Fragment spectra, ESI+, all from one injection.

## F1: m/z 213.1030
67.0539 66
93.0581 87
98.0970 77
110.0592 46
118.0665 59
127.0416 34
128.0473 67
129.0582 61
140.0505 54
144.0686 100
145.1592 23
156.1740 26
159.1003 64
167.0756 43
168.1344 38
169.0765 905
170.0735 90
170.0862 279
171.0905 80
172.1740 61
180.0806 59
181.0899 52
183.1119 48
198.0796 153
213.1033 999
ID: Likely formula C13H12N2O ([M+H]+, ion C13H13N2O+). It comes off at 26.9 min.
Assigned peaks: 67.0539 = C5H7+ | 110.0592 = C6H8NO+ | 140.0505 = C10H6N+ (loss of C3H7NO) | 144.0686 = C9H8N2+• | 169.0765 = C11H9N2+ (loss of C2H4O) | 198.0796 = C12H10N2O+• | 213.1033 = C13H13N2O+ (precursor)
Structure candidates for C13H12N2O [M+H]+, most likely first: 0.29 Harmine, COc1ccc2c(c1)[nH]c1c(C)nccc12 | 0.13 6-Methoxyharman, COc1ccc2[nH]c3c(C)nccc3c2c1 | 0.58 other

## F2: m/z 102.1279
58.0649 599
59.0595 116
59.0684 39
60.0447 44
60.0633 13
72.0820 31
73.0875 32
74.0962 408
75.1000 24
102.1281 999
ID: [M+H]+ of C6H15N, probably Triethylamine, CCN(CC)CC. Likely class: Organonitrogen compounds. It comes off at 26.8 min.
Assigned peaks: 58.0649 = C3H8N+ (loss of C3H8) | 74.0962 = C4H12N+ (loss of C2H4) | 102.1281 = C6H16N+ (precursor)
Structure candidates for C6H15N [M+H]+, most likely first: 0.73 Triethylamine, CCN(CC)CC | 0.27 other

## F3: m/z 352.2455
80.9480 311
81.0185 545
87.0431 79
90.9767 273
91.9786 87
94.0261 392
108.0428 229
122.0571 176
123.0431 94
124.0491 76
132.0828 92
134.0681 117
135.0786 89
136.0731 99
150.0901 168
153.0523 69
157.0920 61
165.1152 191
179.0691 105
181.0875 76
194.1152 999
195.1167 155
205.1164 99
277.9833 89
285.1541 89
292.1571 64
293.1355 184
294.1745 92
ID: Likely formula C18H35NO4 ([M+Na]+, ion C18H35NNaO4+). A better scan would help confirm this. It comes off at 26.9 min.
Assigned peaks: 81.0185 = CH5O4+ | 94.0261 = C3H5NNaO+ | 108.0428 = C4H7NNaO+ | 122.0571 = C5H9NNaO+ | 135.0786 = C7H12NaO+ | 136.0731 = C6H11NNaO+ | 150.0901 = C7H13NNaO+ | 153.0523 = C6H10NaO3+ | 165.1152 = C10H15NO+• | 179.0691 = C8H12NaO3+ | 194.1152 = C9H17NNaO2+
Structure candidates for C18H35NO4 [M+Na]+, most likely first: 0.12 CCCCCCCCC1OOC(CCCCCCCC(N)=O)O1 (in silico) | 0.88 other

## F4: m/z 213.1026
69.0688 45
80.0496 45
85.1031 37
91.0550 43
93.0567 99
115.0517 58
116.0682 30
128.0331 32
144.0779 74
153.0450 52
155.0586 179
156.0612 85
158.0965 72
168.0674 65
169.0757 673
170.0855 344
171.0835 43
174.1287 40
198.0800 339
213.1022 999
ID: Likely formula C13H12N2O ([M+H]+, ion C13H13N2O+). A better scan would help confirm this. It comes off at 26.9 min.
Assigned peaks: 80.0496 = C5H6N+ | 91.0550 = C7H7+ | 93.0567 = C6H7N+• | 158.0965 = C11H12N+ (loss of C2HNO) | 169.0757 = C11H9N2+ (loss of C2H4O) | 198.0800 = C12H10N2O+• | 213.1022 = C13H13N2O+ (precursor)
Structure candidates for C13H12N2O [M+H]+, most likely first: 0.24 Harmine, COc1ccc2c(c1)[nH]c1c(C)nccc12 | 0.10 6-Methoxyharman, COc1ccc2[nH]c3c(C)nccc3c2c1 | 0.66 other

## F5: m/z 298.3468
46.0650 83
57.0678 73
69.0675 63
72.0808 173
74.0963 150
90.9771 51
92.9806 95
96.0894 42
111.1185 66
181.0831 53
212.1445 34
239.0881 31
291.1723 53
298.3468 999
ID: Composition C20H44N+; not identified further. It comes off at 26.9 min.

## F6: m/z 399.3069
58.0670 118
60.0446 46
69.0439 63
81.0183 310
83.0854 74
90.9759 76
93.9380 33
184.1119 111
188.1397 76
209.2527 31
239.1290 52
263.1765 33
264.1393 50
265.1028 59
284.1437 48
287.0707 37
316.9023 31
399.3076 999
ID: Fragments with one fitting formula: 83.0854 C6H11+, 60.0446 C2H6NO+. It comes off at 26.8 min.

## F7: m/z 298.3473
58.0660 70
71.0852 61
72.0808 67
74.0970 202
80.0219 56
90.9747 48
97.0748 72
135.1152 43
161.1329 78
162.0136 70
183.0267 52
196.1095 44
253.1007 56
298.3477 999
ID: Composition C20H44N+; not identified further. It comes off at 26.9 min.

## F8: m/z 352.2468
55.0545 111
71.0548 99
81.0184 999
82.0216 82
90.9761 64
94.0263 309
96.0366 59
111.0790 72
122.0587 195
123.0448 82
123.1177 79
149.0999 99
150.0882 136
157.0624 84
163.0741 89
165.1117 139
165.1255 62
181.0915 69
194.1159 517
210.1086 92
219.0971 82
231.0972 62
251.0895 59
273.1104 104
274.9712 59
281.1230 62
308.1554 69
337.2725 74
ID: Best ion formula, uncertain: C18H35NNaO4+. A better scan would help confirm this. It comes off at 26.9 min.
Assigned peaks: 55.0545 = C4H7+ | 81.0184 = CH5O4+ | 94.0263 = C3H5NNaO+ | 111.0790 = C5H12NaO+ | 122.0587 = C5H9NNaO+ | 123.0448 = C7H7O2+ | 123.1177 = C9H15+ | 150.0882 = C7H13NNaO+ | 163.0741 = C8H12NaO2+ | 165.1117 = C7H17O4+ | 165.1255 = C9H18NaO+ | 194.1159 = C9H17NNaO2+
Structure candidates for C18H35NO4 [M+Na]+, most likely first: 0.12 CCCCCCCCC1OOC(CCCCCCCC(N)=O)O1 (in silico) | 0.88 other

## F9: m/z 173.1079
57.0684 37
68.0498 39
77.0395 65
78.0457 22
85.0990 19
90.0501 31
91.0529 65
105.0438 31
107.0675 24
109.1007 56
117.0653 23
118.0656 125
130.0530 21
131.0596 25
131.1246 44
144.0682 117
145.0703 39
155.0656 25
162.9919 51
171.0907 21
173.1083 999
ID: Composition C11H13N2+; not identified further. A better scan would help confirm this. It comes off at 26.9 min.

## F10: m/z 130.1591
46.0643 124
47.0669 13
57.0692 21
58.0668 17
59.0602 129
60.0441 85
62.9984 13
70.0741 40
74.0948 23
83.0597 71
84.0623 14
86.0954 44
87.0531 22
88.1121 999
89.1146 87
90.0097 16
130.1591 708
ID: Composition C8H20N+; not identified further. Likely class: Organonitrogen compounds. A better scan would help confirm this. It comes off at 26.9 min.
Assigned peaks: 46.0643 = C2H8N+ (loss of C6H12) | 88.1121 = C5H14N+ (loss of C3H6) | 130.1591 = C8H20N+ (precursor)

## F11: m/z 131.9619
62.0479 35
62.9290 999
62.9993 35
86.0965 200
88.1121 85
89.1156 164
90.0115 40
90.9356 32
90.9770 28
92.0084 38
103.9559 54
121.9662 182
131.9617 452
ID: Reads as inorganic or metal-containing ion. A better scan would help confirm this. It comes off at 26.8 min.

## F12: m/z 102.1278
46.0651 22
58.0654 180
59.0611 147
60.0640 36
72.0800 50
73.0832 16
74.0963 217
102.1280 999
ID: [M+H]+ of C6H15N, probably Triethylamine, CCN(CC)CC. Likely class: Organonitrogen compounds. It comes off at 26.8 min.
Assigned peaks: 46.0651 = C2H8N+ (loss of C4H8) | 58.0654 = C3H8N+ (loss of C3H8) | 72.0800 = C4H10N+ (loss of C2H6) | 74.0963 = C4H12N+ (loss of C2H4) | 102.1280 = C6H16N+ (precursor)
Structure candidates for C6H15N [M+H]+, most likely first: 0.74 Triethylamine, CCN(CC)CC | 0.26 other

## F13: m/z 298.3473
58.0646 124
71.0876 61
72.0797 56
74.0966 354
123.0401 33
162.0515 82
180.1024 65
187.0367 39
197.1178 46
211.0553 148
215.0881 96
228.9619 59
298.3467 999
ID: Composition C20H44N+; not identified further. It comes off at 26.9 min.

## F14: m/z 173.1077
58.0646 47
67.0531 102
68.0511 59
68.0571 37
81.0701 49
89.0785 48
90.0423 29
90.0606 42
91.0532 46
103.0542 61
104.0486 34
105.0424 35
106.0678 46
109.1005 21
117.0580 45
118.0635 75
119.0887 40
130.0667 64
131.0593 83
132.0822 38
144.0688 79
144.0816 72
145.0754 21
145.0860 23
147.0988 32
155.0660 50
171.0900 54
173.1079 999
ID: Best ion formula, uncertain: C11H13N2+. It comes off at 26.9 min.

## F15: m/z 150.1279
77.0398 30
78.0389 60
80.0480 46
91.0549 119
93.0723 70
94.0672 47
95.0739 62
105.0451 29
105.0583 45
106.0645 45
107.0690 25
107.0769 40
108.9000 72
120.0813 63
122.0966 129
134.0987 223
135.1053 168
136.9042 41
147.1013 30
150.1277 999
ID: Composition C10H16N+; not identified further. A better scan would help confirm this. It comes off at 26.8 min.

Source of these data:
Source: Pseudomonas aeruginosa
Mass spectrometer: timsTOF Pro
Medium: LB medium
Method: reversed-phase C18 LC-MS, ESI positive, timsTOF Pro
Extract: methanol
Time: grown to OD600 about 2
Material: bacterial cell pellet
Strain: isolate CH4528
Dataset: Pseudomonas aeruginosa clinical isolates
Tags: Pseudomonas aeruginosa
